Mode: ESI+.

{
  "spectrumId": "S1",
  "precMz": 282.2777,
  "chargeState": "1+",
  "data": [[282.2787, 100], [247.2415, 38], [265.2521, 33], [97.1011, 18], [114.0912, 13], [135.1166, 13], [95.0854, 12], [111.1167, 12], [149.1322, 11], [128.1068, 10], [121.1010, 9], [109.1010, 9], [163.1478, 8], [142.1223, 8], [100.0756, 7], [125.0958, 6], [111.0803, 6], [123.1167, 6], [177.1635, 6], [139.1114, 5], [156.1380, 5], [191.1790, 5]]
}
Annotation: Tentatively the lipid FA 18:1 amide (C18H35NO, [M+H]+). Retention time: 4217 s.
Fragment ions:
  282.2787: C18H36NO+ (precursor)
  265.2521: C18H33O+
  247.2415: C18H31+
  156.1380: C9H18NO+
  149.1322: C11H17+
  142.1223: C8H16NO+
  139.1114: C9H15O+
  135.1166: C10H15+
  128.1068: C7H14NO+
  125.0958: C8H13O+
  123.1167: C9H15+
  121.1010: C9H13+
  114.0912: C6H12NO+
  111.1167: C8H15+
  111.0803: C7H11O+
  109.1010: C8H13+
  100.0756: C5H10NO+
  97.1011: C7H13+
  95.0854: C7H11+

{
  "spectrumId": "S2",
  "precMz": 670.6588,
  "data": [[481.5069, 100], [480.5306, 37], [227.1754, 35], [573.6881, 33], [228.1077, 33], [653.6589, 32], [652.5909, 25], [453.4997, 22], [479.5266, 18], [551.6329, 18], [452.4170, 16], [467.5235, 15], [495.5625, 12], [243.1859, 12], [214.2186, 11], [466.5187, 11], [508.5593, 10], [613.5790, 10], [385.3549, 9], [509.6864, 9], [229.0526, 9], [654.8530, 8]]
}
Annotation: Tentative composition C42H86NO4+. The selected precursor is its M+2 isotope peak. Retention time: 4233 s.

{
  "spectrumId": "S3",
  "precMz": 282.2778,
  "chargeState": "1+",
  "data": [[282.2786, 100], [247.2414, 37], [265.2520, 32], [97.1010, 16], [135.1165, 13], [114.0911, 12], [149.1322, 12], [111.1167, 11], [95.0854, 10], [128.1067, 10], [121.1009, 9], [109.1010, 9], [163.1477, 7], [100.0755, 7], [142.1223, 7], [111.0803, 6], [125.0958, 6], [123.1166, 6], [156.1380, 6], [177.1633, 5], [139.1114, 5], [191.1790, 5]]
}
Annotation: Tentatively the lipid FA 18:1 amide (C18H35NO, [M+H]+). Retention time: 4276 s.
Fragment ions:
  282.2786: C18H36NO+ (precursor)
  265.2520: C18H33O+
  247.2414: C18H31+
  156.1380: C9H18NO+
  149.1322: C11H17+
  142.1223: C8H16NO+
  139.1114: C9H15O+
  135.1165: C10H15+
  128.1067: C7H14NO+
  125.0958: C8H13O+
  123.1166: C9H15+
  121.1009: C9H13+
  114.0911: C6H12NO+
  111.1167: C8H15+
  111.0803: C7H11O+
  109.1010: C8H13+
  100.0755: C5H10NO+
  97.1010: C7H13+
  95.0854: C7H11+

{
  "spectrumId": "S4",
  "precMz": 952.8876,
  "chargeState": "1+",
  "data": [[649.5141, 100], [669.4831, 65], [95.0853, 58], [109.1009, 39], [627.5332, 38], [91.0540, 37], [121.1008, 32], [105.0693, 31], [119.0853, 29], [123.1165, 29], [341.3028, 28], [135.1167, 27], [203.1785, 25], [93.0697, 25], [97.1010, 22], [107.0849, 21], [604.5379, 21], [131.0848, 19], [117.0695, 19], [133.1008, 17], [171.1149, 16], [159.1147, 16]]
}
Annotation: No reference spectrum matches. No confident formula. Small ions: 135.1167 C10H15+, 133.1008 C10H13+, 131.0848 C10H11+, 123.1165 C9H15+, 121.1008 C9H13+, 119.0853 C9H11+, 117.0695 C9H9+, 109.1009 C8H13+, 107.0849 C8H11+, 105.0693 C8H9+, 97.1010 C7H13+, 95.0853 C7H11+, 93.0697 C7H9+, 91.0540 C7H7+. Commonly read as 91.0540 (benzyl or tropylium), though other structures fit. Retention time: 4244 s.

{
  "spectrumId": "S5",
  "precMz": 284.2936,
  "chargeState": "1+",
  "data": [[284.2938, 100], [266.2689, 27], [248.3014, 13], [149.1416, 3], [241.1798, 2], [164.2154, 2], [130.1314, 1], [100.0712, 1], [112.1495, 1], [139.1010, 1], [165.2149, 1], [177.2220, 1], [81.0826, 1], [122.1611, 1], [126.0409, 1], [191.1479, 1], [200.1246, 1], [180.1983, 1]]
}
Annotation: Tentative composition C18H38NO+. Retention time: 4258 s.

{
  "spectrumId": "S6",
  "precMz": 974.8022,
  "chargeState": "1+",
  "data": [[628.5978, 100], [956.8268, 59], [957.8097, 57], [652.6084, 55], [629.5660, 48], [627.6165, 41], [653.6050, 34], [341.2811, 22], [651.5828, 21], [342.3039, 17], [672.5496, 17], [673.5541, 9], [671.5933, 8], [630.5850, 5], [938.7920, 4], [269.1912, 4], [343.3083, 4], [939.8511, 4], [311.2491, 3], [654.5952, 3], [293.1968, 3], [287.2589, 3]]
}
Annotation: Tentative composition C63H106NO6+. The selected precursor is its M+2 isotope peak. Retention time: 4218 s.

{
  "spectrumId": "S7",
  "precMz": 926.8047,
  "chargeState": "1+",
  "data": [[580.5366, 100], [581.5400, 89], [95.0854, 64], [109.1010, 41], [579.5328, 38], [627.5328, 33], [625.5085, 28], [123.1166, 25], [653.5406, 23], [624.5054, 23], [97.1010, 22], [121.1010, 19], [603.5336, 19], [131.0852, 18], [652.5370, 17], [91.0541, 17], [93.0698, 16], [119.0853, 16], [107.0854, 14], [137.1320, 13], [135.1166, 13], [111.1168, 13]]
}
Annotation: Tentative composition C59H106NO6+. The selected precursor is its M+2 isotope peak. Retention time: 4261 s.

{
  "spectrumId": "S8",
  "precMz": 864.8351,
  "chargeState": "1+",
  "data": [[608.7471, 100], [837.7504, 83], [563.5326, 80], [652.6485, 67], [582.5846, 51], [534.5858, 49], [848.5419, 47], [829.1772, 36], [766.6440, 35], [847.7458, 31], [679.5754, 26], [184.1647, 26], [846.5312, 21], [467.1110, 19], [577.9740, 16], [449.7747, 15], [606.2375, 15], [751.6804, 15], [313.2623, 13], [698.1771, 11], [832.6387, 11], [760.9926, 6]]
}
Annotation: Tentative composition C55H110NO5+. A better scan would help confirm this. Retention time: 4278 s.

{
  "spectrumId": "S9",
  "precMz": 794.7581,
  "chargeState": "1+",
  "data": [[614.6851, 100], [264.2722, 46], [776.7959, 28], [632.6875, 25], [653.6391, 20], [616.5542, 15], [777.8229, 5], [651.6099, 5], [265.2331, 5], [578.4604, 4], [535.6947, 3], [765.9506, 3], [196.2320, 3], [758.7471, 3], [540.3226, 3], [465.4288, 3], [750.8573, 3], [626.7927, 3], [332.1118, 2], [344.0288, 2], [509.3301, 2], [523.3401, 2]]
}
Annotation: Tentative composition C50H100NO5+. A better scan would help confirm this. Retention time: 4215 s.

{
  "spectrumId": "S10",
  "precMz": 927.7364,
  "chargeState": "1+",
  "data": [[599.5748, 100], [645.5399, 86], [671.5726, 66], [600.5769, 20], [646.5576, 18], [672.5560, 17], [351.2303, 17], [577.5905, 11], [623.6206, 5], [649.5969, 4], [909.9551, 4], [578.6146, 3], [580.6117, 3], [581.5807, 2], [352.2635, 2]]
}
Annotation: Tentative composition C59H100NaO6+. Retention time: 4221 s.
Fragment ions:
  645.5399: C39H74NaO5+
  577.5905: C39H77O2+

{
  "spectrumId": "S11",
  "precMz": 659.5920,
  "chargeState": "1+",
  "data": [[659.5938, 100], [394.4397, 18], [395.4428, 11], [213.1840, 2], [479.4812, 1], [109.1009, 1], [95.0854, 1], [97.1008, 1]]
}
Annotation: Tentative composition C41H80NaO4+. Another ion of the same compound would help confirm this. Retention time: 4207 s.

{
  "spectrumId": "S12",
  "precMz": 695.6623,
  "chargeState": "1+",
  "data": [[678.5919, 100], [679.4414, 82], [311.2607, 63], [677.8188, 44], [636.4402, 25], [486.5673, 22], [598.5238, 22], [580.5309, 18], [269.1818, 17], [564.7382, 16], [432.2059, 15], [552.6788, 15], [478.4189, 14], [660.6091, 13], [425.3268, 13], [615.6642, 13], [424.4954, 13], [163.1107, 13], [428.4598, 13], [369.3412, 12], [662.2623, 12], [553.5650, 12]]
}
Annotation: Tentative composition C43H87N2O4+. Another ion of the same compound would help confirm this. Retention time: 4200 s.

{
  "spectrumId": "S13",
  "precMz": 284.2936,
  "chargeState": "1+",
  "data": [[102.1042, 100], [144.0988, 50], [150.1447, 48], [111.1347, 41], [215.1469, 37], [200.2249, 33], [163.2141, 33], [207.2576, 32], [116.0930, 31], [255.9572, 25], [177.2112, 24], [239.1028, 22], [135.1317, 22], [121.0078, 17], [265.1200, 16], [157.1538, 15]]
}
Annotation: Composition C18H38NO+; not identified further. Retention time: 4196 s.

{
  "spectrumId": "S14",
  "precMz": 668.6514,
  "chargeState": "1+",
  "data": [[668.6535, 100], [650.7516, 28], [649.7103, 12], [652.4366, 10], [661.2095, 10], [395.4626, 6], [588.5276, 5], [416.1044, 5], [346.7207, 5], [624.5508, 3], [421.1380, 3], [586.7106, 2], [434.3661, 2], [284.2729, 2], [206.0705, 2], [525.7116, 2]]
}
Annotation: Tentative composition C42H86NO4+. A better scan would help confirm this. Retention time: 4217 s.

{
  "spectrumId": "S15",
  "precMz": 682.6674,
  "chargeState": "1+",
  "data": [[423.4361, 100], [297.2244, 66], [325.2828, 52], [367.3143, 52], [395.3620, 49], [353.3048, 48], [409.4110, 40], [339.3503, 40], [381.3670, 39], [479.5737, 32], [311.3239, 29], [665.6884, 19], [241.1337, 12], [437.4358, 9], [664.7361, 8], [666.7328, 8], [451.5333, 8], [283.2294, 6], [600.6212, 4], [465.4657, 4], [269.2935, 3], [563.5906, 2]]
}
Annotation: Tentative composition C43H88NO4+. Much of the strong signal is not assigned to this ion. Retention time: 4242 s.

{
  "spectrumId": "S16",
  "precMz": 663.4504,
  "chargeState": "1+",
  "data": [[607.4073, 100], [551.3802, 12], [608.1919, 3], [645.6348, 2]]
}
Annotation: Composition C42H64O4P+; not identified further. A better scan would help confirm this. Retention time: 4258 s.

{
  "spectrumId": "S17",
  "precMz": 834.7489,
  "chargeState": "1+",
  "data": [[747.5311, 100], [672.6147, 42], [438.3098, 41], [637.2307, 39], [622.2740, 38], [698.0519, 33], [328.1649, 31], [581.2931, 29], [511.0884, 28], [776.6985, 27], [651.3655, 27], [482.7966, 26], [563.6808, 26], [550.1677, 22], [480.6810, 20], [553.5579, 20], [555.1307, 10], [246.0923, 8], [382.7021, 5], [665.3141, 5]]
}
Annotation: Tentative composition C52H100NO6+. A better scan would help confirm this. Retention time: 4228 s.

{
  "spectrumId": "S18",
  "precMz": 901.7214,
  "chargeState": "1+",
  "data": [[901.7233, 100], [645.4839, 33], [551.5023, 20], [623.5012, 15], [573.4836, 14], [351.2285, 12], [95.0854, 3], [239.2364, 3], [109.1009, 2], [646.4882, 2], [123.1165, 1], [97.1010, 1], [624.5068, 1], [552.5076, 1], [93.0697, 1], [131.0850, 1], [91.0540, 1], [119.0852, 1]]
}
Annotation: Tentative composition C57H98NaO6+. Retention time: 4218 s.
Fragment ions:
  901.7233: C57H98NaO6+ (precursor)
  645.4839: C41H66NaO4+
  351.2285: C22H32NaO2+
  239.2364: C16H31O+
  109.1009: C8H13+
  95.0854: C7H11+

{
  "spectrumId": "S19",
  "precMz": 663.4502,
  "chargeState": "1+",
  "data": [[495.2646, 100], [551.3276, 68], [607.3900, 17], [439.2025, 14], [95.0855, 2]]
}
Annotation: Likely Tris(2,4-di-tert-butylphenyl)phosphate, CC(C)(C)c1ccc(OP(=O)(Oc2ccc(C(C)(C)C)cc2C(C)(C)C)Oc2ccc(C(C)(C)C)cc2C(C)(C)C)c(C(C)(C)C)c1 (C42H63O4P, [M+H]+). Retention time: 4197 s.
Fragment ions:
  607.3900: C38H56O4P+
  551.3276: C34H48O4P+
  495.2646: C30H40O4P+
  439.2025: C26H32O4P+
Chance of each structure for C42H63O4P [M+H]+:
  Tris(2,4-di-tert-butylphenyl)phosphate, CC(C)(C)c1ccc(OP(=O)(Oc2ccc(C(C)(C)C)cc2C(C)(C)C)Oc2ccc(C(C)(C)C)cc2C(C)(C)C)c(C(C)(C)C)c1, p=80%
  tris(3,5-ditert-butylphenyl) phosphate, CC(C)(C)c1cc(OP(=O)(Oc2cc(C(C)(C)C)cc(C(C)(C)C)c2)Oc2cc(C(C)(C)C)cc(C(C)(C)C)c2)cc(C(C)(C)C)c1, p=4%
  not listed, p=16%

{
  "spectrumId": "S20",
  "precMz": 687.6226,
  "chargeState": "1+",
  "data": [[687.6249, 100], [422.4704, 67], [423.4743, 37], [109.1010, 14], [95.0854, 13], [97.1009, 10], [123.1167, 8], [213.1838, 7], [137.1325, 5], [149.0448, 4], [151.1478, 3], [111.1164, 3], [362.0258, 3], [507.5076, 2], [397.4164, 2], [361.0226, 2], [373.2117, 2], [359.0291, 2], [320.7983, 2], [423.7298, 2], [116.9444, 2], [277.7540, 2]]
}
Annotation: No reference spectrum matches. No confident formula. Small ions: 137.1325 C10H17+, 123.1167 C9H15+, 109.1010 C8H13+, 97.1009 C7H13+, 95.0854 C7H11+. Retention time: 4266 s.

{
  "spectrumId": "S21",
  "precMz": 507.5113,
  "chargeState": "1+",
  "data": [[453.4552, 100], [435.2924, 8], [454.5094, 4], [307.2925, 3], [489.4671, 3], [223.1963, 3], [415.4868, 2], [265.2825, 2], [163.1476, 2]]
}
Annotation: Tentative composition C34H67O2+. A better scan would help confirm this. Much of the strong signal is not assigned to this ion. Retention time: 4244 s.

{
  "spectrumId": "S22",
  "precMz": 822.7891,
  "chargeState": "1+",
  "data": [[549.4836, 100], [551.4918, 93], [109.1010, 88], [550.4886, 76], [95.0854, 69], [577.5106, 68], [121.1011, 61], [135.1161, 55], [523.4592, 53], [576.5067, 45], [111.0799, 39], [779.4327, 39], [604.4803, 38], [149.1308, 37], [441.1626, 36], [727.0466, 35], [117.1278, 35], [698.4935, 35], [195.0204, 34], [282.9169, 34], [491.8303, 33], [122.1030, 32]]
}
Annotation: Tentative composition C52H104NO5+. A better scan would help confirm this. Retention time: 4202 s.

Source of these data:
Sample origin: Mus musculus
Mass spectrometer: LTQ Orbitrap Velos
Preparation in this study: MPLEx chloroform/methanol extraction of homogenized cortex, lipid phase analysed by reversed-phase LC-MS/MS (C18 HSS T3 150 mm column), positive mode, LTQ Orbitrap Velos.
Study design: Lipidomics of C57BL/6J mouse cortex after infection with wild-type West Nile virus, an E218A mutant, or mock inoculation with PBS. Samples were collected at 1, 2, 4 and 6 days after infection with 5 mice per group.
Strain: C57BL/6J
Material: brain cortex
Extract: MPLEx chloroform/methanol, lipid phase
Time: 4 days
Treatment: wild-type West Nile virus
Method: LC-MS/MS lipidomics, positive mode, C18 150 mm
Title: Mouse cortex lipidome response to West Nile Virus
Keywords: omics, lipidomics, WNV
Repository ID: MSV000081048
